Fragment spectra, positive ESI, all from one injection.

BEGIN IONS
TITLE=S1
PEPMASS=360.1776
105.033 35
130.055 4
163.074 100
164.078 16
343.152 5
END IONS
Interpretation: Assigned ions: 343.152 C20H23O5+, 163.074 C10H11O2+, 105.033 C7H5O+. Likely Di(propylene glycol) dibenzoate, CC(COCC(C)OC(=O)c1ccccc1)OC(=O)c1ccccc1 or a close isomer (C20H22O5, [M+NH4]+). Likely class: Benzene and substituted derivatives. (p = 0.79). RT = 0.4 min.
Structure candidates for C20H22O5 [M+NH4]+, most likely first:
  Di(propylene glycol) dibenzoate, CC(COCC(C)OC(=O)c1ccccc1)OC(=O)c1ccccc1: 0.30
  2-(2-benzoyloxypropoxy)propyl benzoate, CC(COC(=O)c1ccccc1)OCC(C)OC(=O)c1ccccc1: 0.14
  2-(1-benzoyloxypropan-2-yloxy)propyl benzoate, CC(COC(=O)c1ccccc1)OC(C)COC(=O)c1ccccc1: 0.06
  3-(3-benzoyloxypropoxy)propyl benzoate, O=C(OCCCOCCCOC(=O)c1ccccc1)c1ccccc1: 0.04
  something else: 0.46

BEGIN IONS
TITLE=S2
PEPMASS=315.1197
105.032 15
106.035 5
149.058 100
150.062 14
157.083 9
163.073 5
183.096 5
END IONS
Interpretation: Likely Diethylene glycol dibenzoate, O=C(OCCOCCOC(=O)c1ccccc1)c1ccccc1 (C18H18O5, [M+H]+). This scan alone may not settle the call. (p = 0.80). RT = 1.3 min.
Structure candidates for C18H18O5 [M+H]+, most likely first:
  Diethylene glycol dibenzoate, O=C(OCCOCCOC(=O)c1ccccc1)c1ccccc1: 0.80
  something else: 0.20

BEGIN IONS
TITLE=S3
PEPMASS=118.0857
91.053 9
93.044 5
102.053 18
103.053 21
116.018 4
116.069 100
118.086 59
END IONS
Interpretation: Ion formula C5H12NO2+; adduct and structure open. RT = 0.3 min

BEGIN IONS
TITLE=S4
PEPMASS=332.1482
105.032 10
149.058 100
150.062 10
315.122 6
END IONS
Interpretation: Tentatively Diethylene glycol dibenzoate, O=C(OCCOCCOC(=O)c1ccccc1)c1ccccc1 (C18H18O5, [M+NH4]+). (p = 0.51). RT = 0.4 min.
Structure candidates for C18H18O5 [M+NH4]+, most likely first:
  Diethylene glycol dibenzoate, O=C(OCCOCCOC(=O)c1ccccc1)c1ccccc1: 0.51
  something else: 0.49

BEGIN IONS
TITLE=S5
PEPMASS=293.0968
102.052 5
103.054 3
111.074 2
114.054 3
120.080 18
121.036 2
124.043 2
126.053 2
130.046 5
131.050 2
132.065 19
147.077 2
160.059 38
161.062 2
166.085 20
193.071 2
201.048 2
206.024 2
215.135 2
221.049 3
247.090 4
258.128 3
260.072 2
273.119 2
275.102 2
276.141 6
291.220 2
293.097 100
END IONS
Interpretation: Assigned ions: 166.085 C9H12NO2+, 160.059 C6H10NO4+. Tentatively EDTA, O=C(O)CN(CCN(CC(=O)O)CC(=O)O)CC(=O)O (C10H16N2O8, [M+H]+). Likely class: Carboxylic acids and derivatives. (p = 0.61). RT = 0.3 min.
Structure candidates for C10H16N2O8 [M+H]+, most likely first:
  EDTA, O=C(O)CN(CCN(CC(=O)O)CC(=O)O)CC(=O)O: 0.61
  O=COCN(CCN(CC(=O)O)CC(=O)O)COC=O: 0.04
  something else: 0.35

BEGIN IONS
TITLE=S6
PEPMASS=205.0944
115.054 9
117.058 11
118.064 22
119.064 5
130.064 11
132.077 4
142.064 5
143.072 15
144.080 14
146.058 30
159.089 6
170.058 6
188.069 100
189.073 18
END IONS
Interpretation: Likely Tryptophan, NC(Cc1c[nH]c2ccccc12)C(=O)O (C11H12N2O2, [M+H]+). Likely class: Indoles and derivatives. (p = 0.80). RT = 0.9 min.
Structure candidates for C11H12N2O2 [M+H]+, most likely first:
  Tryptophan, NC(Cc1c[nH]c2ccccc12)C(=O)O: 0.80
  something else: 0.20

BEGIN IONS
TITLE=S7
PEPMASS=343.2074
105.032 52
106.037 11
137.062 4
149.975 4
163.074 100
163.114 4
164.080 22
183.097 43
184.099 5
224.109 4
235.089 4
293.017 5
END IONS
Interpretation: Best ion formula, uncertain: C16H32NaO6+. This scan alone may not settle the call. (p = 0.86). RT = 1.1 min.
Structure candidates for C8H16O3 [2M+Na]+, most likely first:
  Ethyl 3-hydroxyhexanoate, CCCC(O)CC(=O)OCC: 0.16
  something else: 0.84

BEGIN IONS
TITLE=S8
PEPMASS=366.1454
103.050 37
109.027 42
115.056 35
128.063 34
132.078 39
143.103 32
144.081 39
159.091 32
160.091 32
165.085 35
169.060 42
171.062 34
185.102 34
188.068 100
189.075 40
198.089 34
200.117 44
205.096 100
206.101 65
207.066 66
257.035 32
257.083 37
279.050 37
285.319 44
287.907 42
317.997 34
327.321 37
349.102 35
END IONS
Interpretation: Best ion formula, uncertain: C20H20N3O4+. This scan alone may not settle the call. (p = 0.70). RT = 1.2 min.
Structure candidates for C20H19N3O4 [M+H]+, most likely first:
  CC(=O)c1ccc(NC(=O)NC(Cc2c[nH]c3ccccc23)C(=O)O)cc1: 0.29
  something else: 0.71

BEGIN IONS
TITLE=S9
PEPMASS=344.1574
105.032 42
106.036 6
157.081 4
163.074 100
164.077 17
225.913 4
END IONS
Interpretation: Tentatively Di(propylene glycol) dibenzoate, CC(COCC(C)OC(=O)c1ccccc1)OC(=O)c1ccccc1 or a related isomer (C20H22O5, [M+H]+). The selected precursor is its M+1 isotope peak. (p = 0.52). RT = 0.7 min

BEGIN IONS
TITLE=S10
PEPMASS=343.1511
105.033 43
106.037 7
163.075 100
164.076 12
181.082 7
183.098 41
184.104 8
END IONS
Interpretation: Main product ions: 183.098 C10H15O3+, 163.075 C10H11O2+, 105.033 C7H5O+. Tentatively Di(propylene glycol) dibenzoate, CC(COCC(C)OC(=O)c1ccccc1)OC(=O)c1ccccc1 or a related isomer (C20H22O5, [M+H]+). (p = 0.61). RT = 1.2 min.
Structure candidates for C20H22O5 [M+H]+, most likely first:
  Di(propylene glycol) dibenzoate, CC(COCC(C)OC(=O)c1ccccc1)OC(=O)c1ccccc1: 0.31
  2-(2-benzoyloxypropoxy)propyl benzoate, CC(COC(=O)c1ccccc1)OCC(C)OC(=O)c1ccccc1: 0.20
  3-(3-benzoyloxypropoxy)propyl benzoate, O=C(OCCCOCCCOC(=O)c1ccccc1)c1ccccc1: 0.10
  3-(2-benzoyloxypropoxy)propyl benzoate, CC(COCCCOC(=O)c1ccccc1)OC(=O)c1ccccc1: 0.04
  something else: 0.35

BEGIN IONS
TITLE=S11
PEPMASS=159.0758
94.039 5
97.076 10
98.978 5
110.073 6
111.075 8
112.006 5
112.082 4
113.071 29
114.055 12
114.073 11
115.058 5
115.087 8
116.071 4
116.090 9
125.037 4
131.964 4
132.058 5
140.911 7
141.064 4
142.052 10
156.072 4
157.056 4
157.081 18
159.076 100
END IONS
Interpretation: Ion formula C6H11N2O3+; adduct and structure open. RT = 0.3 min

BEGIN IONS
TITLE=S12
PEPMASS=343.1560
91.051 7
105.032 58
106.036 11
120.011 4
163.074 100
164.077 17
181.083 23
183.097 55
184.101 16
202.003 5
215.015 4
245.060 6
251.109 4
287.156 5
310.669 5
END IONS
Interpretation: Tentatively Di(propylene glycol) dibenzoate, CC(COCC(C)OC(=O)c1ccccc1)OC(=O)c1ccccc1 (C20H22O5, [M+H]+). Likely class: Benzene and substituted derivatives. (p = 0.56). RT = 1.3 min.
Structure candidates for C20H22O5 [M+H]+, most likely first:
  Di(propylene glycol) dibenzoate, CC(COCC(C)OC(=O)c1ccccc1)OC(=O)c1ccccc1: 0.56
  2-(2-benzoyloxypropoxy)propyl benzoate, CC(COC(=O)c1ccccc1)OCC(C)OC(=O)c1ccccc1: 0.20
  3-(3-benzoyloxypropoxy)propyl benzoate, O=C(OCCCOCCCOC(=O)c1ccccc1)c1ccccc1: 0.06
  2-(1-benzoyloxypropan-2-yloxy)propyl benzoate, CC(COC(=O)c1ccccc1)OC(C)COC(=O)c1ccccc1: 0.06
  something else: 0.12

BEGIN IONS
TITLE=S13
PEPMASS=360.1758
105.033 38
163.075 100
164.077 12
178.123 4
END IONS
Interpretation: Likely Di(propylene glycol) dibenzoate, CC(COCC(C)OC(=O)c1ccccc1)OC(=O)c1ccccc1 or a close isomer (C20H22O5, [M+NH4]+). Likely class: Benzene and substituted derivatives. (p = 0.79). RT = 0.9 min.
Structure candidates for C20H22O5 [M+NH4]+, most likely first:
  Di(propylene glycol) dibenzoate, CC(COCC(C)OC(=O)c1ccccc1)OC(=O)c1ccccc1: 0.30
  2-(2-benzoyloxypropoxy)propyl benzoate, CC(COC(=O)c1ccccc1)OCC(C)OC(=O)c1ccccc1: 0.14
  2-(1-benzoyloxypropan-2-yloxy)propyl benzoate, CC(COC(=O)c1ccccc1)OC(C)COC(=O)c1ccccc1: 0.06
  3-(3-benzoyloxypropoxy)propyl benzoate, O=C(OCCCOCCCOC(=O)c1ccccc1)c1ccccc1: 0.04
  something else: 0.46

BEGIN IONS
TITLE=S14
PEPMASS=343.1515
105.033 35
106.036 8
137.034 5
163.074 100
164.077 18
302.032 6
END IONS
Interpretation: Tentatively Di(propylene glycol) dibenzoate, CC(COCC(C)OC(=O)c1ccccc1)OC(=O)c1ccccc1 or a related isomer (C20H22O5, [M+H]+). This scan alone may not settle the call. (p = 0.65). RT = 0.6 min.
Structure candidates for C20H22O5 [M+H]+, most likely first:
  Di(propylene glycol) dibenzoate, CC(COCC(C)OC(=O)c1ccccc1)OC(=O)c1ccccc1: 0.42
  3-(3-benzoyloxypropoxy)propyl benzoate, O=C(OCCCOCCCOC(=O)c1ccccc1)c1ccccc1: 0.06
  2-(2-benzoyloxypropoxy)propyl benzoate, CC(COC(=O)c1ccccc1)OCC(C)OC(=O)c1ccccc1: 0.06
  something else: 0.46

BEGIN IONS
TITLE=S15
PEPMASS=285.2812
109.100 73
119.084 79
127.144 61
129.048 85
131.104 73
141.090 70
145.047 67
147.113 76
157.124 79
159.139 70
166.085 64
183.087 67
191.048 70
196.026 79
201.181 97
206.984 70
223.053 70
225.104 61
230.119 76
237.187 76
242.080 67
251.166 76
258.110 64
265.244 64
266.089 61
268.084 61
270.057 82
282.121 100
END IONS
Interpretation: Best ion formula, uncertain: C18H37O2+. This scan alone may not settle the call. RT = 0.6 min

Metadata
Sample origin: Homo sapiens
Acquired on: maXis
Study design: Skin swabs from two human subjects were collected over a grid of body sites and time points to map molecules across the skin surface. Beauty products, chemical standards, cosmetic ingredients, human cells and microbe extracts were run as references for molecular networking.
Material: skin swab
Dataset: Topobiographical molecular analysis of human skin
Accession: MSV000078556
